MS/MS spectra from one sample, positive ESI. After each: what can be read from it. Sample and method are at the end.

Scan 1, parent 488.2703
strong, above 25% of base peak: 86.0970 [C5H12N+] / 87.0447 [C4H7O2+] / 103.0395 [C4H7O3+] / 187.1445 / 215.1396. medium, 5-25%: 89.0603 [C4H9O2+] / 99.0446 [C5H7O2+] / 103.0758 [C5H11O2+] / 133.0863 [C6H13O3+] / 147.0654 [C6H11O4+] / 157.1334 / 161.0924 / 185.1284 / 235.1177 [C10H19O6+] / 328.2238 / 407.1329 / 435.1235 / 470.2913.
Best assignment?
Tentative composition C20H42NO12+. This scan alone may not settle the call. Confidence 0.72. It comes off at 253 s.

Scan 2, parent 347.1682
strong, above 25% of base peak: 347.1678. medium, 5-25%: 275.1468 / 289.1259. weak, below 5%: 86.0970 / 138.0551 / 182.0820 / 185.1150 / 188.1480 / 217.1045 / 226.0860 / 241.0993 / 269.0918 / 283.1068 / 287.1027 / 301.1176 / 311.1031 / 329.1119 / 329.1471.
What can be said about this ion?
Mass differences fit C6H10O5 to 185.1150. Fragments with one fitting formula: 138.0551 C7H8NO2+, 86.0970 C5H12N+. Commonly read as 86.0970 (leucine or isoleucine immonium), though other structures fit. No confident formula. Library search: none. It comes off at 254 s.

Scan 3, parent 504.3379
strong, above 25% of base peak: 89.0603 [C4H9O2+] / 133.0861 [C6H13O3+] / 177.1124 [C8H17O4+]. medium, 5-25%: 86.0970 / 87.0446 [C4H7O2+] / 99.0445 [C5H7O2+] / 103.0396 [C4H7O3+] / 120.0812 / 327.2028 [C14H31O8+ (C8H19NO3 lost)] / 459.2788 / 504.3359 [precursor]. weak, below 5%: 131.0707 [C6H11O3+] / 137.0598 [C8H9O2+] / 163.1329 / 169.1330 / 221.1385 / 405.1176 / 433.1494.
What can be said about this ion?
[M+NH4]+ of C22H46O11; best candidate, uncertain: CCOCCOCCOCCOCCOCCOCCOCCOCCOCCOCCO. Class: Organooxygen compounds. Confidence 0.61. It comes off at 256 s.
Possible structures for C22H46O11 [M+NH4]+ (probability): CCOCCOCCOCCOCCOCCOCCOCCOCCOCCOCCO 61% | OCCOCCOCCOCCOCCCCOCCOCCOCCOCCOCCO 3% | not listed 36%

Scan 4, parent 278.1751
strong, above 25% of base peak: 278.1759 [precursor]. medium, 5-25%: 196.1333 [C11H18NO2+ (C5H6O lost)] / 232.1696 [C15H22NO+ (CH2O2 lost)] / 260.0930. weak, below 5%: 84.0813 [C5H10N+ (C11H14O3 lost)] / 113.0602 [C6H9O2+ (C10H15NO lost)] / 124.1122 [C8H14N+ (C8H10O3 lost)] / 126.0917 [C7H12NO+ (C9H12O2 lost)] / 175.1367 / 188.1434 [C13H18N+ (C3H6O3 lost)] / 218.0821 / 232.0963 / 232.1344 [C14H18NO2+ (C2H6O lost)] / 246.1110 / 246.1333 / 260.0566 / 260.1270 / 260.1663.
Best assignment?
Likely formula C16H23NO3 ([M+H]+, ion C16H24NO3+). Confidence 0.75. It comes off at 256 s.

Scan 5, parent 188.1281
strong, above 25% of base peak: 97.1017 [C7H13+ (C2H5NO3 lost)] / 107.0859 [C8H11+ (CH7NO3 lost)] / 125.0963 [C8H13O+ (CH5NO2 lost)] / 135.0805 [C9H11O+ (2 H2O + NH3 lost)] / 142.1228 [C8H16NO+ (CH2O2 lost)] / 170.1176 [C9H16NO2+ (H2O lost)]. medium, 5-25%: 79.0549 [C6H7+ (C3H11NO3 lost)] / 83.0861 [C6H11+ (C3H7NO3 lost)] / 93.0704 [C7H9+ (C2H9NO3 lost)] / 109.1016 [C8H13+ (CH5NO3 lost)] / 124.1123 [C8H14N+ (CH2O2 + H2O lost)] / 152.1071 [C9H14NO+ (2 H2O lost)] / 153.0910 [C9H13O2+ (H2O + NH3 lost)]. weak, below 5%: 81.0705 [C6H9+ (C3H9NO3 lost)] / 84.0450 [C4H6NO+ (C5H12O2 lost)] / 86.0605 [C4H8NO+ (C5H10O2 lost)] / 100.1126 [C6H14N+ (C3H4O3 lost)] / 171.1016 [C9H15O3+ (NH3 lost)].
Which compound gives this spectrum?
[M+H]+ of C9H17NO3; best candidate, uncertain: 9-amino-9-oxononanoic acid, NC(=O)CCCCCCCC(=O)O. Class: Fatty Acyls. Confidence 0.53. It comes off at 258 s.
Possible structures for C9H17NO3 [M+H]+ (probability): 9-amino-9-oxononanoic acid, NC(=O)CCCCCCCC(=O)O 53% | 8-amino-7-oxononanoic acid, CC(N)C(=O)CCCCCC(=O)O 7% | 8-amino-2-methyl-8-oxooctanoic acid, CC(CCCCCC(N)=O)C(=O)O 5% | not listed 35%

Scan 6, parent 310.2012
strong, above 25% of base peak: 310.2015 [precursor]. medium, 5-25%: 99.0445 [C5H7O2+] / 206.1904 [C14H24N+ (C3H4O4 lost)] / 228.1232 [C11H18NO4+ (C6H10 lost)] / 248.2007 [C16H26NO+ (CH2O3 lost)] / 292.1905. weak, below 5%: 124.0758 [C7H10NO+ (C10H18O3 lost)] / 124.1123 [C8H14N+ (C9H14O4 lost)] / 138.0915 [C8H12NO+ (C9H16O3 lost)] / 166.1228 [C10H16NO+ (C7H12O3 lost)] / 178.1591 [C12H20N+ (C5H8O4 lost)] / 184.1337 [C10H18NO2+ (C7H10O2 lost)] / 204.1748 [C14H22N+ (C3H6O4 lost)] / 246.1126 / 264.1960 [C16H26NO2+ (CH2O2 lost)] / 266.2114 [C16H28NO2+ (CO2 lost)] / 292.1184 / 293.1486.
What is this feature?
Composition C17H28NO4+; not identified further. Confidence 0.99. It comes off at 259 s.

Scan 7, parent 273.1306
strong, above 25% of base peak: 273.1309 [precursor]. medium, 5-25%: 81.0342 [C5H5O+ (C6H17NaO5 lost)] / 113.0601 [C6H9O2+ (C5H13NaO4 lost)] / 114.1281 / 211.0966. weak, below 5%: 81.0704 [C6H9+ (C5H13NaO6 lost)] / 95.0861 [C7H11+ (C4H11NaO6 lost)] / 121.1014 [C9H13+ (C2H9NaO6 lost)] / 137.1327 [C10H17+ (CH5NaO6 lost)] / 149.0960 [C10H13O+ (CH9NaO5 lost)] / 167.1068 [C10H15O2+ (CH7NaO4 lost)] / 177.0914 [C11H13O2+ (H9NaO4 lost)] / 191.1065 / 195.1017 [C11H15O3+ (H7NaO3 lost)] / 201.1094 [C8H18NaO4+ (C3H4O2 lost)] / 209.1169 / 215.1256 [C9H20NaO4+ (C2H2O2 lost)] / 237.1122.
What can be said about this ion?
Tentative composition C11H22NaO6+. Confidence 0.59. It comes off at 259 s.

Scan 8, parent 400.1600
strong, above 25% of base peak: 103.0394 [C4H7O3+] / 365.1209. medium, 5-25%: 87.0447 [C4H7O2+] / 89.0603 [C4H9O2+] / 133.0859 [C6H13O3+] / 273.1105 / 301.1056 / 301.1416 / 319.1157 / 329.1365 / 337.1284 [C17H21O7+ (CH5NO2 lost)] / 347.1104 / 347.1480 / 348.9357 / 365.1593 / 366.9456 / 382.2570 / 383.1309.
What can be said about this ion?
Likely formula C18H22O9 ([M+NH4]+, ion C18H26NO9+). This scan alone may not settle the call. Confidence 0.93. It comes off at 260 s.

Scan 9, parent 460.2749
strong, above 25% of base peak: 99.0446 [C5H7O2+]. medium, 5-25%: 89.0603 [C4H9O2+] / 103.0394 [C4H7O3+] / 117.0550 [C5H9O3+] / 133.0861 [C6H13O3+] / 161.0810 [C7H13O4+].
Which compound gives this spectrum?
Likely formula C19H38O11 ([M+NH4]+, ion C19H42NO11+). Confidence 0.88. It comes off at 262 s.
Possible structures for C19H38O11 [M+NH4]+ (probability): O=C(O)CCOCCOCCOCCOCCOCCOCCOCCOCCO 30% | O=C(CCOCCOCCOCCOCCOCCOCCOCCO)OCCO (in silico) 8% | not listed 62%

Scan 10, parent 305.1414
strong, above 25% of base peak: 113.0601 [C6H9O2+ (C8H16O3S lost)] / 305.1432 [precursor]. medium, 5-25%: 135.0475 [C5H11O2S+ (C9H14O3 lost)] / 158.0601 / 287.1378. weak, below 5%: 75.0270 / 161.0629 / 259.1412.
What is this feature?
Tentative composition C14H25O5S+. Confidence 0.76. It comes off at 264 s.

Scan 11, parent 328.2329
strong, above 25% of base peak: 103.0758 [C5H11O2+] / 147.1016 [C7H15O3+ (C7H19NO4 lost)]. medium, 5-25%: 87.0444 [C4H7O2+] / 89.0602 [C4H9O2+] / 133.0861 [C6H13O3+ (C8H21NO4 lost)] / 140.1072 / 247.0962 / 247.1336 / 265.1077 / 275.0920 / 275.1278 / 293.1024 / 293.1388 / 311.1132 / 311.1489 / 311.2062. weak, below 5%: 187.1114 / 310.1322.
What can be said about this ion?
[M+NH4]+ of C14H30O7; best candidate, uncertain: COCCOCCOCCOCCOCCOCCOC. Class: Organooxygen compounds. Confidence 0.57. It comes off at 264 s.
Possible structures for C14H30O7 [M+NH4]+ (probability): COCCOCCOCCOCCOCCOCCOC 57% | not listed 43%

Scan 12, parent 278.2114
strong, above 25% of base peak: 278.2112 [precursor]. medium, 5-25%: 196.1333 [C11H18NO2+ (C6H10 lost)] / 246.1124. weak, below 5%: 84.0812 [C5H10N+ (C12H18O2 lost)] / 101.0713 / 120.0809 [C8H10N+ (C9H18O2 lost)] / 134.0964 [C9H12N+ (C8H16O2 lost)] / 164.1070 [C10H14NO+ (C7H14O lost)] / 178.1226 [C11H16NO+ (C6H12O lost)] / 178.1596 [C12H20N+ (C5H8O2 lost)] / 218.0806 / 218.1174 / 228.1020 / 232.0967 / 232.1440 / 260.0911 / 260.1252 / 260.1663.
Best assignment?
Tentative composition C17H28NO2+. Confidence 0.79. It comes off at 264 s.

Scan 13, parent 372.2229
strong, above 25% of base peak: 89.0603 [C4H9O2+] / 117.0550 [C5H9O3+] / 133.0861 [C6H13O3+] / 291.1230 / 319.1178 / 337.1282. medium, 5-25%: 87.0448 [C4H7O2+] / 103.0395 [C4H7O3+] / 103.0759 [C5H11O2+] / 231.1016 / 245.1180 / 273.1122 / 309.1333 / 319.1544 / 337.1654 / 355.1384 / 355.2314 / 372.2235 [precursor].
What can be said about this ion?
[M+NH4]+ of C15H30O9; a weak lead is COC(=O)COCCOCCOCCOCCOCCOCCO or something close to it. Class: Carboxylic acids and derivatives. Confidence 0.51. It comes off at 266 s.
Possible structures for C15H30O9 [M+NH4]+ (probability): COC(=O)COCCOCCOCCOCCOCCOCCO 16% | O=C(O)CCOCCOCCOCCOCCOCCOCCO 4% | not listed 80%

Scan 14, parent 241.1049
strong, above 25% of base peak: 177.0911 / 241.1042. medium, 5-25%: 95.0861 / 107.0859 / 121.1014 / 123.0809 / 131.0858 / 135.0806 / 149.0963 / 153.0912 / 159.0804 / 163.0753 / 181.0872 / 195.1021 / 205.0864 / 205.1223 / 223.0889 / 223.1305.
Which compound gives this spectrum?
Fragments with one fitting formula: 131.0858 C10H11+, 95.0861 C7H11+. No confident formula. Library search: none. It comes off at 267 s.

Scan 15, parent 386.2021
strong, above 25% of base peak: 103.0394 [C4H7O3+] / 117.0549 [C5H9O3+]. medium, 5-25%: 87.0446 [C4H7O2+] / 89.0602 [C4H9O2+] / 103.0756 [C5H11O2+] / 113.0600 [C6H9O2+] / 127.0755 [C7H11O2+] / 133.0860 [C6H13O3+] / 161.0810 [C7H13O4+] / 305.1383 / 333.1335 / 351.1066 / 351.1438 / 351.2013 / 386.1971. weak, below 5%: 147.0651 [C6H11O4+] / 157.0861 [C8H13O3+] / 287.1278.
Which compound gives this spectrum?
Tentative composition C15H32NO10+. Confidence 0.64. It comes off at 268 s.

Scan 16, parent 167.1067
strong, above 25% of base peak: 79.0549 [C6H7+ (C4H8O2 lost)] / 81.0705 [C6H9+ (C4H6O2 lost)] / 84.9603 / 85.0654 [C5H9O+ (C5H6O lost)] / 93.0704 [C7H9+ (C3H6O2 lost)] / 107.0859 [C8H11+ (C2H4O2 lost)] / 109.0652 [C7H9O+ (C3H6O lost)] / 121.1014 [C9H13+ (CH2O2 lost)] / 123.0807 [C8H11O+ (C2H4O lost)] / 125.0963 [C8H13O+ (C2H2O lost)] / 131.0857 [C10H11+ (2 H2O lost)] / 149.0962 [C10H13O+ (H2O lost)] / 167.1065 [precursor]. medium, 5-25%: 91.0548 [C7H7+ (C3H8O2 lost)] / 95.0861 [C7H11+ (C3H4O2 lost)] / 97.1017 [C7H13+ (C3H2O2 lost)] / 102.9707 / 121.0651 [C8H9O+ (C2H6O lost)].
Best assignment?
Likely formula C10H14O2 ([M+H]+, ion C10H15O2+). Confidence 0.83. It comes off at 269 s.

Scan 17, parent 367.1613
strong, above 25% of base peak: 188.0821 [C10H10N3O+ (C6H13NO5 lost)] / 322.1398 [C15H20N3O5+ (CH3NO lost)] / 367.1641 [precursor]. medium, 5-25%: 162.1027 [C9H12N3+] / 257.1173 / 278.1498 [C14H20N3O3+ (C2H3NO3 lost)] / 303.1252 / 349.1335. weak, below 5%: 99.0445 / 109.0653 / 159.0810 / 215.1060 / 239.1077 / 275.1265 / 285.1116 / 313.1070 / 321.1342 / 331.1183.
Identity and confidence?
Tentative composition C16H23N4O6+. This scan alone may not settle the call. Confidence 0.74. It comes off at 270 s.

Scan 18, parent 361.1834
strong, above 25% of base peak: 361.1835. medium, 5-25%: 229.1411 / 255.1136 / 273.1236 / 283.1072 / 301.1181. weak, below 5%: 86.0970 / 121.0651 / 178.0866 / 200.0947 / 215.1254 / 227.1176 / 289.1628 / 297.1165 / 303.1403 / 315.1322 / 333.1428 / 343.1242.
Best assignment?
Composition C15H30NaO8+; not identified further. This ion alone may not settle the call. It comes off at 273 s.

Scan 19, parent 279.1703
strong, above 25% of base peak: 86.0970 [C5H12N+ (C10H11NO3 lost)] / 120.0811 [C8H10N+ (C7H13NO3 lost)]. medium, 5-25%: 166.0864 [C9H12NO2+ (C6H11NO lost)] / 279.1714 [precursor].
What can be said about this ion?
[M+H]+ of C15H22N2O3; a weak lead is H-Leu-Phe-OH, CC(C)CC(N)C(=O)NC(Cc1ccccc1)C(=O)O or something close to it. Class: Carboxylic acids and derivatives. Confidence 0.52. It comes off at 275 s.
Possible structures for C15H22N2O3 [M+H]+ (probability): H-Leu-Phe-OH, CC(C)CC(N)C(=O)NC(Cc1ccccc1)C(=O)O 52% | H-Ile-Phe, CCC(C)C(N)C(=O)NC(Cc1ccccc1)C(=O)O 6% | not listed 42%

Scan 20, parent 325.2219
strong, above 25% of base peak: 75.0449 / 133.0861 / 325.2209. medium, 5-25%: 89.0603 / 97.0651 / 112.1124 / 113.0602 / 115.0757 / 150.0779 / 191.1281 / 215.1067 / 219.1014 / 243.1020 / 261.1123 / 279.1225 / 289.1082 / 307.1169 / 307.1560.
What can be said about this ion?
Fragments with one fitting formula: 133.0861 C6H13O3+, 115.0757 C6H11O2+, 113.0602 C6H9O2+, 112.1124 C7H14N+, 97.0651 C6H9O+, 89.0603 C4H9O2+. Commonly read as 133.0861 (polyethylene glycol unit), 89.0603 (polyethylene glycol unit), though other structures fit. No confident formula. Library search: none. It comes off at 281 s.

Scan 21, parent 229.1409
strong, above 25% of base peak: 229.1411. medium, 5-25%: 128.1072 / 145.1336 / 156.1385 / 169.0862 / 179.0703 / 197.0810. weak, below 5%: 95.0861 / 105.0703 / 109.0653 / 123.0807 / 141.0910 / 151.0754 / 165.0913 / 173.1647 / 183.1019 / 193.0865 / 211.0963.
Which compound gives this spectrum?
Composition C10H22NaO4+; not identified further. This ion alone may not settle the call. It comes off at 283 s.

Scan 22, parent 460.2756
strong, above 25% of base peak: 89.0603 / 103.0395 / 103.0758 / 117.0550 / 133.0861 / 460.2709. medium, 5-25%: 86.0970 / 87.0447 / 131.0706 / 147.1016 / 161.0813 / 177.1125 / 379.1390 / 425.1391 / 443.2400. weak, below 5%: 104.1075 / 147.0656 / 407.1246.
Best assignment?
Fragments with one fitting formula: 161.0813 C7H13O4+, 147.1016 C7H15O3+, 133.0861 C6H13O3+, 131.0706 C6H11O3+, 117.0550 C5H9O3+, 103.0758 C5H11O2+, 103.0395 C4H7O3+, 89.0603 C4H9O2+, 87.0447 C4H7O2+, 86.0970 C5H12N+. Commonly read as 133.0861 (polyethylene glycol unit), 89.0603 (polyethylene glycol unit), though other structures fit. Candidate ion formulas, none certain: C19H42NO11+ (score 0.35, explains 85%). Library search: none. It comes off at 285 s.

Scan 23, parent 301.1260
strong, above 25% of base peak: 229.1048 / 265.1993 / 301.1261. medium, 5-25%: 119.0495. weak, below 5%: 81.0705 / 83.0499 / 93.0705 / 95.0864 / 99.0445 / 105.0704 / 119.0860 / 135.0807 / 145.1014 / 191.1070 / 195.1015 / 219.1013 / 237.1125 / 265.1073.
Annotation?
Fragments with one fitting formula: 145.1014 C11H13+, 135.0807 C9H11O+, 119.0860 C9H11+, 105.0704 C8H9+, 93.0705 C7H9+, 81.0705 C6H9+. No confident formula. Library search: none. It comes off at 286 s.

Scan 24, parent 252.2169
strong, above 25% of base peak: 117.0913 [C6H13O2+ (C6H17NO2 lost)] / 118.0946 / 131.1069 [C7H15O2+ (C5H15NO2 lost)] / 207.1592 [C10H23O4+ (C2H7N lost)]. medium, 5-25%: 105.0705 [C8H9+ (C4H21NO4 lost)] / 106.0656 / 175.1331 [C9H19O3+ (C3H11NO lost)] / 176.1359 / 192.1022 / 206.0835 / 206.1165 / 220.0981 / 234.0778 / 234.1121 / 234.1515 / 234.1842 / 235.0993. weak, below 5%: 136.0760.
What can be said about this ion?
Likely formula C12H26O4 ([M+NH4]+, ion C12H30NO4+). Class: Organooxygen compounds. This scan alone may not settle the call. Confidence 0.87. It comes off at 292 s.

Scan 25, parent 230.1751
strong, above 25% of base peak: 112.1125 [C7H14N+ (C5H10O3 lost)] / 130.1228 [C7H16NO+ (*N1CCCCC1CCO)] / 174.1126 [C8H16NO3+ (*OC(=O)N1CCCCC1CCO)] / 230.1749 [precursor].
What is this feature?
Likely Icaridin, CCC(C)OC(=O)N1CCCCC1CCO (C12H23NO3, [M+H]+). Class: Piperidines. Confidence 0.81. It comes off at 296 s.
Possible structures for C12H23NO3 [M+H]+ (probability): Icaridin, CCC(C)OC(=O)N1CCCCC1CCO 81% | not listed 19%

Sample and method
Source given for the study: environmental samples
Instrument: Q Exactive
Preparation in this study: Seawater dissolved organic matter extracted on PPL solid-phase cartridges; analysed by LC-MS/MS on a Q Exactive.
Extract: PPL solid phase extraction
Setting: coastal survey (SMART)
Material: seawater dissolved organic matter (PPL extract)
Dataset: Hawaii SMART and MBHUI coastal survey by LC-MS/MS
